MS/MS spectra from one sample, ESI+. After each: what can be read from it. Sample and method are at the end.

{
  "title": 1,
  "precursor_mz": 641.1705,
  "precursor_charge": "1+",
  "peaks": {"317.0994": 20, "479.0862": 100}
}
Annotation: Best ion formula, uncertain: C28H33O17+. A better scan would help confirm this. tR 2189 s. CE 35.

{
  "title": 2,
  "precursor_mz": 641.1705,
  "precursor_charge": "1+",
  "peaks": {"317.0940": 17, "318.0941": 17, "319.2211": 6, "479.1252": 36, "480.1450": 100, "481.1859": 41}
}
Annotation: Ion formula C28H33O17+; adduct and structure open. A better scan would help confirm this. tR 2190 s. CE 35.

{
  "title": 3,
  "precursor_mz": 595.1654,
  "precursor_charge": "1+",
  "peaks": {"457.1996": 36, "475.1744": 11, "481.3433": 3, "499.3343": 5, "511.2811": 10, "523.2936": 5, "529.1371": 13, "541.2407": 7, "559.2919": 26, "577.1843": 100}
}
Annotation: Best ion formula, uncertain: C27H31O15+. A better scan would help confirm this. Much of the strong signal is not assigned to this ion. tR 2193 s. CE 35.

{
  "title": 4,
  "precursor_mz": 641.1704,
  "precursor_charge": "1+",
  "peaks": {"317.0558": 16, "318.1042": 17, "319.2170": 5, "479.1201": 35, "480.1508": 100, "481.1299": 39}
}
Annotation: Ion formula C28H33O17+; adduct and structure open. A better scan would help confirm this. tR 2193 s. CE 35.

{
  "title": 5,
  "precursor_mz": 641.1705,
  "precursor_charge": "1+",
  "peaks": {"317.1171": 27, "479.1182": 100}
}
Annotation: Best ion formula, uncertain: C28H33O17+. Confidence 0.66. tR 2197 s. CE 35.
Possible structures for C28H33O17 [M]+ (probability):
Petunidin 3,5-O-diglucoside, COc1cc(-c2[o+]c3cc(O)cc(OC4OC(CO)C(O)C(O)C4O)c3cc2OC2OC(CO)C(O)C(O)C2O)cc(O)c1O, p=0.10
something else, p=0.90
Peaks:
317.1171: C21H17O3+
479.1182: C22H23O12+ (C6H10O5 lost)

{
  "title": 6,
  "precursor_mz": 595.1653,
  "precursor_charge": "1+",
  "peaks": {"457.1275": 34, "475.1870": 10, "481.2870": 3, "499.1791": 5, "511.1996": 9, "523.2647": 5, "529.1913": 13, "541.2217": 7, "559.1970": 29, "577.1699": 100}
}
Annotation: Best ion formula, uncertain: C27H31O15+. A better scan would help confirm this. Much of the strong signal is not assigned to this ion. tR 2197 s. CE 35.

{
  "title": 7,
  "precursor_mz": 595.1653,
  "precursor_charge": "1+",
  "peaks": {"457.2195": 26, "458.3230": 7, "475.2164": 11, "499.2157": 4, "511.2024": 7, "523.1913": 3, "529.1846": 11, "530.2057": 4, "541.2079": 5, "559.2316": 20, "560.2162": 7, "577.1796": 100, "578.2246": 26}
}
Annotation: Best ion formula, uncertain: C27H31O15+. A better scan would help confirm this. Much of the strong signal is not assigned to this ion. tR 2197 s. CE 35.

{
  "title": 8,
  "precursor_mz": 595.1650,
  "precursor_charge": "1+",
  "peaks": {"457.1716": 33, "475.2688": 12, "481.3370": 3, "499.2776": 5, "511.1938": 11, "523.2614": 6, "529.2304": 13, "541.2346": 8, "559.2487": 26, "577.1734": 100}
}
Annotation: Best ion formula, uncertain: C27H31O15+. Much of the strong signal is not assigned to this ion. tR 2200 s. CE 35.

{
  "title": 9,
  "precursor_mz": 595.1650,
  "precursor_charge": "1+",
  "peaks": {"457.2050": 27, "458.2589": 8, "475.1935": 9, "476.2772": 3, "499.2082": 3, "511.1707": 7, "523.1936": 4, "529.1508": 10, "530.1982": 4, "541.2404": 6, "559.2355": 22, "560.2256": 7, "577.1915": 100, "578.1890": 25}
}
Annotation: Best ion formula, uncertain: C27H31O15+. A better scan would help confirm this. Much of the strong signal is not assigned to this ion. tR 2201 s. CE 35.

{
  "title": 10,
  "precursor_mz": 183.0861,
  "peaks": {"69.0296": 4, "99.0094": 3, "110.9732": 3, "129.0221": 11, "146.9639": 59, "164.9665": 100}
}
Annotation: Best ion formula, uncertain: C6H15O6+. Much of the strong signal is not assigned to this ion. tR 2205 s. CE 35.

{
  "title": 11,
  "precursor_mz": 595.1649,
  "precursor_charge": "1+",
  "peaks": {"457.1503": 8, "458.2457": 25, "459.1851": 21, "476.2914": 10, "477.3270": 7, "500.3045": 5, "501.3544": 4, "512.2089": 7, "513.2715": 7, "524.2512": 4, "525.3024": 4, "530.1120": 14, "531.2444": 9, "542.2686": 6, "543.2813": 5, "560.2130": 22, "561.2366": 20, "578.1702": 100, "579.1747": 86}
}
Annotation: Best ion formula, uncertain: C27H31O15+. A better scan would help confirm this. Much of the strong signal is not assigned to this ion. tR 2205 s. CE 35.

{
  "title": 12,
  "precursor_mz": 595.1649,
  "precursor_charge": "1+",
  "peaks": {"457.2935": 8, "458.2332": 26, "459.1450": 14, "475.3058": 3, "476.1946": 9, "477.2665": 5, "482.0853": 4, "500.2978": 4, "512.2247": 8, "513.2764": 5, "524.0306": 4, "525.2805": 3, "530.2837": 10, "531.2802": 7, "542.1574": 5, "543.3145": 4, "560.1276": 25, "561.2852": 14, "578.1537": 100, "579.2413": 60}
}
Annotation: Best ion formula, uncertain: C27H31O15+. Much of the strong signal is not assigned to this ion. tR 2209 s. CE 35.

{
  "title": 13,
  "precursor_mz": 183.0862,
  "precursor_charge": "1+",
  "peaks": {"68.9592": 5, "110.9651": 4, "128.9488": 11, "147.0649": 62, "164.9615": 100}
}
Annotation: Best ion formula, uncertain: C6H15O6+. Much of the strong signal is not assigned to this ion. tR 2209 s. CE 35.

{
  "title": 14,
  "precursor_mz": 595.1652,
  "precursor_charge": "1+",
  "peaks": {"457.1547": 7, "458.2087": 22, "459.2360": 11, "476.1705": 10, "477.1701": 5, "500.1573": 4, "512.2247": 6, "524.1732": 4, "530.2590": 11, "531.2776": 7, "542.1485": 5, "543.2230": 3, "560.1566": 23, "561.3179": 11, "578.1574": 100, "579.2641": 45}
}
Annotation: Best ion formula, uncertain: C27H31O15+. tR 2214 s. CE 35.

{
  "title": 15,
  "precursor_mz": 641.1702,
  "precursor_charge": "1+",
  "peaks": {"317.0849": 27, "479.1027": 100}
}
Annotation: Best ion formula, uncertain: C28H33O17+. A better scan would help confirm this. Confidence 0.85. tR 2218 s. CE 35.
Possible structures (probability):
Petunidin 3,5-O-diglucoside, COc1cc(-c2[o+]c3cc(O)cc(OC4OC(CO)C(O)C(O)C4O)c3cc2OC2OC(CO)C(O)C(O)C2O)cc(O)c1O as [M]+, p=0.07
COc1cc(-c2oc3cc(O)cc(O)c3c(=O)c2OC2OC(CO)C(O)C(O)C2O)ccc1OC1OC(O)C(O)C(O)C1CO as [M+H]+, p=0.04
something else, p=0.89
Peaks:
479.1027: C18H23O15+ (C10H10O2 lost)

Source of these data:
Listed for the study as a whole: Petroselinum crispum, blank sample
Mass spectrometer: LTQ-FT (Thermo Fisher Scientific)
Sample: treatment: cultivation shelf grown, 34S labeled; organism: Petroselinum crispum; tissue: shoot; cultivar: Paramount
Title: LC-MS analysis of parsley
Accession: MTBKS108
